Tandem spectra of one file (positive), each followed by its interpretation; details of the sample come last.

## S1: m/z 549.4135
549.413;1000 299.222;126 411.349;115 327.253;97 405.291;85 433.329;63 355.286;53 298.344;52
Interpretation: Ion formula C31H58NaO6+; adduct and structure open. A better scan would help confirm this. tR 11.2 min.

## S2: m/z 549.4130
549.413;1000[C31H58NaO6+ (precursor)] 439.378;157[C27H51O4+ loss of C4H7NaO2] 383.311;103[C21H44NaO4+ loss of C10H14O2] 461.357;82[C27H50NaO4+ loss of C4H8O2] 271.192;73 293.169;61[C15H26NaO4+] 193.011;59 272.188;55 127.114;48
Interpretation: Tentative composition C31H58NaO6+. tR 11.2 min.

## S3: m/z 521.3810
521.381;1000[C29H54NaO6+ (precursor)] 243.158;289 411.347;230[C25H47O4+ loss of C4H7NaO2] 383.315;115[C23H43O4+ loss of C6H11NaO2] 99.079;78[C6H11O+] 265.143;69[C15H21O4+] 384.326;53 405.301;49
Interpretation: C29H54NaO6+; most likely C29H54O6 as [M+Na]+. No structure assigned. Class: Glycerolipids. A better scan would help confirm this. tR 10.8 min.

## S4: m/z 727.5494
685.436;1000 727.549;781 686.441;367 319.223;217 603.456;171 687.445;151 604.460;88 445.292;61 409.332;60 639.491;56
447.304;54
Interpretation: Tentative composition C43H76NaO7+. A better scan would help confirm this. Some main peaks are unassigned, so the spectrum may be mixed. tR 11.8 min.

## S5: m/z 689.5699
689.570;1000[C41H78NaO6+ (precursor)] 411.347;149[C25H47O4+] 551.500;109 433.331;96 412.350;44 383.316;43[C23H43O4+] 573.485;42[C35H66NaO4+ loss of C6H12O2] 99.081;28 552.511;23 461.360;23[C27H50NaO4+]
574.493;22 434.335;20 405.294;16[C23H42NaO4+] 384.318;14
Interpretation: C41H78NaO6+; most likely C41H78O6 as [M+Na]+. No structure assigned. Class: Glycerolipids. tR 10.6 min.

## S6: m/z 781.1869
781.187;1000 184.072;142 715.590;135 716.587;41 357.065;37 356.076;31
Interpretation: Likely siloxane background ion. A better scan would help confirm this. tR 10.5 min.

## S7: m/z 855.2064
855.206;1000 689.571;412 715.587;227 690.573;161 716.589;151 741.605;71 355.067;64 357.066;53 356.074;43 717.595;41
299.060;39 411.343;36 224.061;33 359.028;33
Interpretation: Likely siloxane background ion. A better scan would help confirm this. tR 10.9 min.

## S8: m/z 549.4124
549.409;1000[C31H58NaO6+ (precursor)] 411.350;249 327.253;166[C19H35O4+] 355.285;156[C21H39O4+ loss of C10H19NaO2] 299.222;107[C17H31O4+] 433.334;103 412.353;93 155.143;81[C10H19O+] 383.312;78 298.350;75
321.204;73[C17H30NaO4+] 349.236;73[C19H34NaO4+] 377.264;67[C21H38NaO4+ loss of C10H20O2]
Interpretation: Ion formula C31H58NaO6+; adduct and structure open. Class: Glycerolipids. tR 11.2 min.

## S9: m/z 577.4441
577.444;1000[C33H62NaO6+ (precursor)] 467.408;143 299.223;113 271.188;78 489.392;76 383.316;58[C23H43O4+ loss of C10H19NaO2] 468.415;47 155.141;47[C10H19O+] 321.207;40 327.251;38
152.963;36 355.287;30 405.299;25[C23H42NaO4+ loss of C10H20O2] 433.331;25
Interpretation: Tentative composition C33H62NaO6+. tR 11.8 min.

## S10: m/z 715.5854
715.587;1000[C43H80NaO6+ (precursor)] 411.345;100 437.358;66 433.331;59[C27H45O4+] 577.520;47[C37H69O4+ loss of C6H11NaO2] 599.511;40 578.519;38 459.348;35 599.414;23 333.202;21[C18H30NaO4+]
Interpretation: Tentative composition C43H80NaO6+. tR 11.0 min.

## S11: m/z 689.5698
689.569;1000[C41H78NaO6+ (precursor)] 383.317;93 411.348;88[C25H47O4+] 579.534;85 405.297;56[C23H42NaO4+] 601.518;46 580.537;37 433.327;32[C25H46NaO4+] 412.349;30 602.521;23
687.449;23 406.303;21 267.271;15 434.342;13
Interpretation: Ion formula C41H78NaO6+; adduct and structure open. Class: Glycerolipids. tR 11.1 min.

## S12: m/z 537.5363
282.279;1000[C18H36NO+] 283.284;209 299.304;195[C18H39N2O+] 281.296;143[C18H37N2+] 300.312;44 537.535;30[C34H69N2O2+ (precursor)] 284.284;25
Interpretation: Tentatively N-[2-(hexadecanoylamino)ethyl]hexadecanamide, CCCCCCCCCCCCCCCC(=O)NCCNC(=O)CCCCCCCCCCCCCCC or a related isomer (C34H68N2O2, [M+H]+). Class: Fatty Acyls. tR 11.9 min.
Candidates for C34H68N2O2 [M+H]+, with the chance of each: N-[2-(hexadecanoylamino)ethyl]hexadecanamide, CCCCCCCCCCCCCCCC(=O)NCCNC(=O)CCCCCCCCCCCCCCC 68%; other 32%

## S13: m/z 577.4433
577.444;1000[C33H62NaO6+ (precursor)] 327.254;164[C19H35O4+] 439.377;107 433.329;88[C25H46NaO4+ loss of C8H16O2] 405.297;72[C23H42NaO4+ loss of C10H20O2] 299.221;62[C17H31O4+] 411.343;58 355.284;52[C21H39O4+] 440.391;49 155.144;49
383.317;48[C23H43O4+ loss of C10H19NaO2] 349.239;48 461.355;41 575.426;37
Interpretation: C33H62NaO6+; most likely C33H62O6 as [M+Na]+. No structure assigned. Class: Glycerolipids. tR 11.7 min.

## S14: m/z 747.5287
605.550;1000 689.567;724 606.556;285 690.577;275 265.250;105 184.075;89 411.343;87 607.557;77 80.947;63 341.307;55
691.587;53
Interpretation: Ion formula C42H77NaO7P+; adduct and structure open. This ion alone may not settle the call. tR 10.6 min.

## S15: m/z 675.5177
675.519;1000[C39H72NaO7+ (precursor)] 321.238;138[C18H34NaO3+] 419.275;101[C23H40NaO5+] 447.306;88[C25H44NaO5+] 587.470;86 293.206;77[C16H30NaO3+] 588.469;59 355.284;53[C21H39O4+] 383.314;45
Interpretation: Tentative composition C39H72NaO7+. tR 11.5 min.

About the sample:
Source given for the study: food metagenome
Instrument: maXis
Preparation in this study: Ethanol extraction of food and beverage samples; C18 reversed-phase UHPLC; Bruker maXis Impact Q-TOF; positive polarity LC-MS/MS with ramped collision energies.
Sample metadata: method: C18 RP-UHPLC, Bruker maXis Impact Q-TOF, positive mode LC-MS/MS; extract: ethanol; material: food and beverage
Project: Global Foodomics dataset 3500
Tags: food
Repository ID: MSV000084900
